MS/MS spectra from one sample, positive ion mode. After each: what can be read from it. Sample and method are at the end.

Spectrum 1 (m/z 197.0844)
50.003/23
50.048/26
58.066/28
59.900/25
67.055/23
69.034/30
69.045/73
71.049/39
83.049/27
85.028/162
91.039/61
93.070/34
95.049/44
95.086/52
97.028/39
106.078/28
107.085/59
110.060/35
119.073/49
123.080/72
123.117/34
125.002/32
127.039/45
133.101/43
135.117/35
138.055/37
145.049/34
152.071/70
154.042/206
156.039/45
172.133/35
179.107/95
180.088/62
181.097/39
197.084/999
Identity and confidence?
By mass alone: 133.101 C10H13+, 107.085 C8H11+, 95.086 C7H11+, 93.070 C7H9+, 91.039 C3H7O3+, 69.045 C3H5N2+, 67.055 C5H7+, 58.066 C3H8N+. No confident formula. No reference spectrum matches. Elutes at 2.3 min.

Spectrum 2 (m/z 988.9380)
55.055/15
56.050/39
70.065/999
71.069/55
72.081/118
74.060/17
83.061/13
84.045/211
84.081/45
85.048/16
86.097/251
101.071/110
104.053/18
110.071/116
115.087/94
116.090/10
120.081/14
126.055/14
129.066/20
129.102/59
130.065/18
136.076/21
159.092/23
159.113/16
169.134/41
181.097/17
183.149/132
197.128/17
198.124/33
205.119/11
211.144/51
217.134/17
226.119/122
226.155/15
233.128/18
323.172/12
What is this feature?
By mass alone: 129.102 C6H13N2O+, 115.087 C5H11N2O+, 110.071 C5H8N3+, 101.071 C4H9N2O+, 86.097 C5H12N+, 84.045 C4H6NO+, 72.081 C4H10N+, 70.065 C4H8N+. No confident formula. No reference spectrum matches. Elutes at 3.8 min.

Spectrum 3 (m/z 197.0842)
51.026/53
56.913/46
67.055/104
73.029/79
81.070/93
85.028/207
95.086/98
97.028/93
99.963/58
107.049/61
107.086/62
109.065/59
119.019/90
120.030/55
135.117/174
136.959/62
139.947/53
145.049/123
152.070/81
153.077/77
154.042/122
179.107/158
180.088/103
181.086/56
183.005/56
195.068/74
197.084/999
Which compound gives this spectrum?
Precursor loses C6H10O4 to 51.026. By mass alone: 107.086 C8H11+, 95.086 C7H11+, 81.070 C6H9+, 67.055 C5H7+. No confident formula. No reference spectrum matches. Elutes at 1.8 min.

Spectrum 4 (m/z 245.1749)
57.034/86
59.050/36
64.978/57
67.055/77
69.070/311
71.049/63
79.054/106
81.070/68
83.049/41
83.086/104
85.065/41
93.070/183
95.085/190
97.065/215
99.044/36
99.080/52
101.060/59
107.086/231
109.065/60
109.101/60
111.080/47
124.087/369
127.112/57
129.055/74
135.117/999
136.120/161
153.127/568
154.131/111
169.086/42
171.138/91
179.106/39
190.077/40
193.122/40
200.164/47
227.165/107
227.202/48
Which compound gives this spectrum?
Likely formula C13H24O4 ([M+H]+, ion C13H25O4+). Confidence 0.70. Elutes at 3.3 min.
Assigned peaks: 57.034 C3H5O+; 67.055 C5H7+; 69.070 C5H9+; 71.049 C4H7O+; 79.054 C6H7+; 81.070 C6H9+; 83.049 C5H7O+; 83.086 C6H11+; 85.065 C5H9O+; 93.070 C7H9+; 95.085 C7H11+; 97.065 C6H9O+; 99.080 C6H11O+; 101.060 C5H9O2+; 107.086 C8H11+; 109.065 C7H9O+; 109.101 C8H13+; 111.080 C7H11O+; 127.112 C8H15O+; 129.055 C6H9O3+; 135.117 C10H15+; 153.127 C10H17O+ (C3H8O3 lost); 171.138 C10H19O2+ (C3H6O2 lost); 193.122 C12H17O2+ (CH8O2 lost); 227.165 C13H23O3+ (H2O lost)

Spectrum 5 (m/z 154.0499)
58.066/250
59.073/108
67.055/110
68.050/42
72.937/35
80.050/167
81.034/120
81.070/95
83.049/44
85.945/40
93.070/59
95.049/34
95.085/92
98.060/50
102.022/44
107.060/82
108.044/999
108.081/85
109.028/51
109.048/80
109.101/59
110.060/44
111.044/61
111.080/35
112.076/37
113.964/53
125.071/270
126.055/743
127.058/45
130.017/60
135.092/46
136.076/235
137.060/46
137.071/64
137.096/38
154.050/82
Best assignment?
Precursor loses CO to 126.055, CH2O2 to 108.044, C2H2O3 to 80.050. Formula candidates: C7H8NO3+ (score 0.94, explains 48%). If right, neutral C7H7NO3, [M+H]+. If C7H8NO3+: fragment formulas: 126.055 C6H8NO2+, 111.044 C6H7O2+, 110.060 C6H8NO+, 109.028 C6H5O2+, 108.044 C6H6NO+, 98.060 C5H8NO+, 83.049 C5H7O+, 81.034 C5H5O+, 80.050 C5H6N+, 68.050 C4H6N+, 67.055 C5H7+. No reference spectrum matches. Elutes at 2.5 min.

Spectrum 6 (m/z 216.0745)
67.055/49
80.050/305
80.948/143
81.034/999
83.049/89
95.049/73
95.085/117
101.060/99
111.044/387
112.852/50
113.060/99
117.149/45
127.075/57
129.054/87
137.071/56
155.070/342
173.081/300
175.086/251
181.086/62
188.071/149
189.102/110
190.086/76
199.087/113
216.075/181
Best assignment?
Tentatively 2-(3-hydroxypropyl)-[1,2,4]triazolo[4,3-a]pyridin-3-one, O=c1n(CCCO)nc2ccccn12 (C9H11N3O2, [M+Na]+). This ion alone may not settle the call. Confidence 0.61. Elutes at 1.2 min.
Assigned peaks: 67.055 C5H7+; 80.050 C5H6N+; 81.034 C5H5O+; 83.049 C5H7O+; 95.049 C6H7O+; 95.085 C7H11+; 101.060 C5H9O2+; 111.044 C6H7O2+; 113.060 C6H9O2+; 127.075 C7H11O2+ (C2N3Na lost); 137.071 C7H9N2O+ (C2H2NNaO lost); 216.075 C9H11N3NaO2+ precursor

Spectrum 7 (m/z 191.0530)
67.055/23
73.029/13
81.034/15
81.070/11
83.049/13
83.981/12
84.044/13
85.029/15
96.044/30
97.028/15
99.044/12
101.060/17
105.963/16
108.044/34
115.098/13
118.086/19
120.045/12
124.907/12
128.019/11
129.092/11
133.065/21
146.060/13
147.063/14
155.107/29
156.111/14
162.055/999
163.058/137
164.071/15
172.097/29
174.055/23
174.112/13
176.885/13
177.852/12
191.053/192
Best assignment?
Likely formula C10H7NO3 ([M+H]+, ion C10H8NO3+). The selected precursor is its M+1 isotope peak. Confidence 0.83. Elutes at 1.2 min.

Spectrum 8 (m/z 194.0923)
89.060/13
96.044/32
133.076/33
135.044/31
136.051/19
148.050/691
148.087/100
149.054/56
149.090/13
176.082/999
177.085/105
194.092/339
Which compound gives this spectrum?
Tentatively 2-(3-hydroxypropyl)-[1,2,4]triazolo[4,3-a]pyridin-3-one, O=c1n(CCCO)nc2ccccn12 (C9H11N3O2, [M+H]+). Confidence 0.67. Elutes at 1.1 min.
Structure candidates for C9H11N3O2 [M+H]+, most likely first: 2-(3-hydroxypropyl)-[1,2,4]triazolo[4,3-a]pyridin-3-one, O=c1n(CCCO)nc2ccccn12: 0.67; something else: 0.33
Assigned peaks: 148.050 C7H6N3O+ (C2H6O lost); 148.087 C8H10N3+ (CH2O2 lost); 176.082 C9H10N3O+ (H2O lost); 194.092 C9H12N3O2+ precursor

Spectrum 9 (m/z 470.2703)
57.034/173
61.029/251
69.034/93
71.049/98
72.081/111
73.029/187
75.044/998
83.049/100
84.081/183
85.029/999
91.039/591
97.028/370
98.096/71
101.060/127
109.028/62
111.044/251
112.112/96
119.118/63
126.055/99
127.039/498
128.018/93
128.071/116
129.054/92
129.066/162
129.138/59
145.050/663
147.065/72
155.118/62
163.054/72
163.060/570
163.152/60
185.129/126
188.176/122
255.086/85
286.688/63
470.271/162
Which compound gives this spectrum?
By mass alone: 163.060 C6H11O5+, 155.118 C8H15N2O+, 147.065 C6H11O4+, 145.050 C6H9O4+, 129.066 C5H9N2O2+, 129.054 C6H9O3+, 128.071 C6H10NO2+, 127.039 C6H7O3+, 126.055 C6H8NO2+, 119.118 C5H15N2O+, 112.112 C7H14N+, 111.044 C6H7O2+, 109.028 C6H5O2+, 101.060 C5H9O2+, 98.096 C6H12N+, 97.028 C5H5O2+, 91.039 C3H7O3+, 85.029 C4H5O2+, 84.081 C5H10N+, 83.049 C5H7O+, 75.044 C3H7O2+, 73.029 C3H5O2+, 72.081 C4H10N+, 71.049 C4H7O+, 69.034 C4H5O+, 61.029 C2H5O2+. No confident formula. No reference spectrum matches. Elutes at 0.2 min.

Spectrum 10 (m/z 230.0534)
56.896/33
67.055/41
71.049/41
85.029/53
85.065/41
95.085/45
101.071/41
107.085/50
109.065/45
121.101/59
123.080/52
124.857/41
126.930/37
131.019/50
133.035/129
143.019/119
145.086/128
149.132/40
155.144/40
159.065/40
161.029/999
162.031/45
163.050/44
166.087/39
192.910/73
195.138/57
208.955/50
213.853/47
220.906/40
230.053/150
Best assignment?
The ion is C9H9N3NaO3+. This ion alone may not settle the call. Much of the strong signal is not assigned to this ion. Elutes at 1.2 min.

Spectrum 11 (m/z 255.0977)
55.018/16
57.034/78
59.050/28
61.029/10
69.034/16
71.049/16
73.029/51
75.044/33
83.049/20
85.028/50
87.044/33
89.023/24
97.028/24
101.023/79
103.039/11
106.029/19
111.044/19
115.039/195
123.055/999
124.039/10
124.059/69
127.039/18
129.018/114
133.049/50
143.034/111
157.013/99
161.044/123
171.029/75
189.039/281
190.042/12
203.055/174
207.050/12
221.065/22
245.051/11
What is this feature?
Tentatively Nicotinamide riboside, NC(=O)c1ccc[n+](C2OC(CO)C(O)C2O)c1 (C11H15N2O5, [M]+). Confidence 0.63. Elutes at 0.3 min.
Structure candidates for C11H15N2O5 [M]+, most likely first: Nicotinamide riboside, NC(=O)c1ccc[n+](C2OC(CO)C(O)C2O)c1: 0.63; NC(=O)c1ccc[n+](C2(CO)OCC(O)C2O)c1: 0.03; something else: 0.34
Assigned peaks: 57.034 C3H5O+; 73.029 C3H5O2+; 85.028 C4H5O2+; 101.023 C4H5O3+; 115.039 C5H7O3+; 123.055 C6H7N2O+; 129.018 C5H5O4+; 133.049 C5H9O4+; 143.034 C6H7O4+; 157.013 C6H5O5+ (C5H10N2 lost); 161.044 C6H9O5+ (C5H6N2 lost); 171.029 C7H7O5+ (C4H8N2 lost)

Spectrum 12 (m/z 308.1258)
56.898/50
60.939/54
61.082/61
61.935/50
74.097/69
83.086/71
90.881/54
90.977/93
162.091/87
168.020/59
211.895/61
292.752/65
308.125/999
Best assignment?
The ion is C17H19NNaO3+. This ion alone may not settle the call. Elutes at 4.4 min.

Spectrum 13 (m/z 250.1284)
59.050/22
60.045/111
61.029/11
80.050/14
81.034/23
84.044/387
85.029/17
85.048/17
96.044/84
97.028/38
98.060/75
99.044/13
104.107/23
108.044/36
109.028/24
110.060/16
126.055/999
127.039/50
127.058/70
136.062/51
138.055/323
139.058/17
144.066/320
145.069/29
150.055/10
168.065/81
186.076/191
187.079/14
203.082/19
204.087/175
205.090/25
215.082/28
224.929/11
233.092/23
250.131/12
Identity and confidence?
Likely CCOC1OC(CO)C(O)C(O)C1NC(C)=O (C10H19NO6, [M+H]+). Likely class: Organooxygen compounds. Confidence 0.70. Elutes at 0.4 min.
Structure candidates for C10H19NO6 [M+H]+, most likely first: CCOC1OC(CO)C(O)C(O)C1NC(C)=O: 0.70; something else: 0.30
Assigned peaks: 60.045 C2H6NO+; 84.044 C4H6NO+; 96.044 C5H6NO+; 98.060 C5H8NO+; 126.055 C6H8NO2+; 127.039 C6H7O3+; 138.055 C7H8NO2+; 144.066 C6H10NO3+; 168.065 C8H10NO3+ (C2H10O3 lost); 186.076 C8H12NO4+ (C2H8O2 lost); 204.087 C8H14NO5+ HexNAc oxonium; 250.131 C10H20NO6+ precursor

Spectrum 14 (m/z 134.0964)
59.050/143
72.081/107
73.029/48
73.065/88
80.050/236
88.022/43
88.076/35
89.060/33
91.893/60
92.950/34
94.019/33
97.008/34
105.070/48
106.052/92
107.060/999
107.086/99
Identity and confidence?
Tentative composition C9H12N+. This spectrum alone may not be enough to confirm it. Much of the strong signal is not assigned to this ion. Elutes at 3.7 min.

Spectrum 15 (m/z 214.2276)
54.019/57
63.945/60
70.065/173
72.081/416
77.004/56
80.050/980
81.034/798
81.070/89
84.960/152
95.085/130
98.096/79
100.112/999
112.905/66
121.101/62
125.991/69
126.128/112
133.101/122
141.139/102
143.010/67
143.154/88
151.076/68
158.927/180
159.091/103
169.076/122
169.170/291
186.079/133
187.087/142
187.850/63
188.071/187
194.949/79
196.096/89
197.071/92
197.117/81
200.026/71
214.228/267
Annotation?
Tentative composition C12H28N3+. Confidence 0.53. Elutes at 0.0 min.
Assigned peaks: 70.065 C4H8N+; 72.081 C4H10N+; 80.050 C5H6N+; 81.070 C6H9+; 95.085 C7H11+; 98.096 C6H12N+; 100.112 C6H14N+; 126.128 C8H16N+ (C4H12N2 lost); 141.139 C8H17N2+ (C4H11N lost); 143.154 C8H19N2+ (C4H9N lost); 169.170 C10H21N2+ (C2H7N lost); 214.228 C12H28N3+ precursor

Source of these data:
Species: Homo sapiens
Mass spectrometer: Q Exactive
Study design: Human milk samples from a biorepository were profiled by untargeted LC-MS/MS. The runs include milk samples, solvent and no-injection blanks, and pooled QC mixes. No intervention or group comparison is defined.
Material: human milk
